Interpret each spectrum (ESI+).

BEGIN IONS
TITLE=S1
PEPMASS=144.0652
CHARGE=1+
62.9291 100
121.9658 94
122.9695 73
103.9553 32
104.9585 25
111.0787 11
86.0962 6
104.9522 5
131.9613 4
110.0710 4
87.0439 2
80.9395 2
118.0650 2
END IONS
Composition C6H10NO3+; not identified further. This scan alone may not settle the call. Some main peaks are unassigned, so the spectrum may be mixed. tR 5.3 min.

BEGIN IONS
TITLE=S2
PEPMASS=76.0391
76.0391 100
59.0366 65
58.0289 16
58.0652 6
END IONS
Ion C2H6NO2+, likely [M+H]+ of C2H5NO2; structure open. This scan alone may not settle the call. (p = 0.92). tR 5.3 min.
Chance of each structure for C2H5NO2 [M+H]+: aci-nitroethane, CC=[N+]([O-])O: 0.19; Acetohydroxamic acid, CC(=O)NO: 0.10; N-hydroxy-N-methylformamide, CN(O)C=O: 0.04; N-methoxymethanimine oxide, C=[N+]([O-])OC: 0.03; none of these: 0.64
Assigned peaks: 76.0391: precursor; 58.0289: C2H4NO+ (loss of H2O)

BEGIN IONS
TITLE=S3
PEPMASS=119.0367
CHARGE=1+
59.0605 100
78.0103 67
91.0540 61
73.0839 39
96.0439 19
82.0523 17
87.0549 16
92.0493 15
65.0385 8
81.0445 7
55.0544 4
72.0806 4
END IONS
By mass alone: 65.0385 C5H5+, 59.0605 C2H7N2+. Formula: undetermined. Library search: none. tR 5.4 min.

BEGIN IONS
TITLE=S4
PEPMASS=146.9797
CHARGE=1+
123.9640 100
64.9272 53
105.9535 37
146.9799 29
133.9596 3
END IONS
Reads as inorganic or metal-containing ion. (p = 0.80). tR 5.4 min.

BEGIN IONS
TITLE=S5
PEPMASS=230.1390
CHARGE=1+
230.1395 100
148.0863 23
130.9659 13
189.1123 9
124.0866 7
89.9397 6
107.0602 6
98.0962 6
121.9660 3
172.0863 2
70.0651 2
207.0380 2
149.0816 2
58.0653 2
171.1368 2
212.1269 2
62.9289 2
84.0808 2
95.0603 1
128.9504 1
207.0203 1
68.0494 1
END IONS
Best ion formula, uncertain: C12H16N5+. (p = 0.75). tR 5.4 min.
Assigned peaks: 230.1395: precursor; 189.1123: C10H13N4+ (loss of C2H3N); 172.0863: C10H10N3+ (loss of C2H6N2); 149.0816: C7H9N4+ (loss of C5H7N); 148.0863: C8H10N3+ (loss of C4H6N2); 124.0866: C6H10N3+ (loss of C6H6N2); 107.0602: C6H7N2+ (loss of C6H9N3); 98.0962: C6H12N+ (loss of C6H4N4); 95.0603: C5H7N2+ (loss of C7H9N3); 84.0808: C5H10N+ (loss of C7H6N4); 70.0651: C4H8N+ (loss of C8H8N4); 68.0494: C4H6N+ (loss of C8H10N4); 58.0653: C3H8N+ (loss of C9H8N4)

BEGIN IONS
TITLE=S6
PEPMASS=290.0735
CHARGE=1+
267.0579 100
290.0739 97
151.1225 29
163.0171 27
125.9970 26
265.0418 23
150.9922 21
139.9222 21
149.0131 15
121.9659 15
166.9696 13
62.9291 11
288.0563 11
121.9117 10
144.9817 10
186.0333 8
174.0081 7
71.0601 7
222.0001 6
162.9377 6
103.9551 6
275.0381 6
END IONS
By mass alone: 71.0601 C3H7N2+. Formula: undetermined. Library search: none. tR 5.4 min.

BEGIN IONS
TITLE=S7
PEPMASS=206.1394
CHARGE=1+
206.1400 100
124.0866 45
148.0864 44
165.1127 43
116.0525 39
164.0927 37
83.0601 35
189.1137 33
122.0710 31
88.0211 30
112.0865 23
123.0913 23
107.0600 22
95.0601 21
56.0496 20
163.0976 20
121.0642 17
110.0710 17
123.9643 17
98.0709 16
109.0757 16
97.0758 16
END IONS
Best ion formula, uncertain: C10H16N5+. (p = 0.87). tR 5.4 min.
Assigned peaks: 206.1400: precursor; 189.1137: C10H13N4+ (loss of NH3); 165.1127: C8H13N4+ (loss of C2H3N); 164.0927: C7H10N5+ (loss of C3H6); 163.0976: C8H11N4+ (loss of C2H5N); 148.0864: C8H10N3+ (loss of C2H6N2); 124.0866: C6H10N3+ (loss of C4H6N2); 123.0913: C7H11N2+ (loss of C3H5N3); 122.0710: C6H8N3+ (loss of C4H8N2); 112.0865: C5H10N3+ (loss of C5H6N2); 110.0710: C5H8N3+ (loss of C5H8N2); 109.0757: C6H9N2+ (loss of C4H7N3); 107.0600: C6H7N2+ (loss of C4H9N3); 98.0709: C4H8N3+ (loss of C6H8N2); 97.0758: C5H9N2+ (loss of C5H7N3); 95.0601: C5H7N2+ (loss of C5H9N3); 83.0601: C4H7N2+ (loss of C6H9N3); 56.0496: C3H6N+ (loss of C7H10N4)

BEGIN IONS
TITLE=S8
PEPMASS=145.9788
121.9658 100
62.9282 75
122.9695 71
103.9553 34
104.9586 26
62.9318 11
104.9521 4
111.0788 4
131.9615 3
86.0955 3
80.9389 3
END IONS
Reads as inorganic or metal-containing ion. (p = 0.80). tR 5.5 min.

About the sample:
Source: Mus musculus
Mass spectrometer: Q Exactive
Sample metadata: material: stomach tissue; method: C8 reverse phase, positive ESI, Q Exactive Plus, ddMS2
Dataset: Mice GIMap Stomach Positive
Accession: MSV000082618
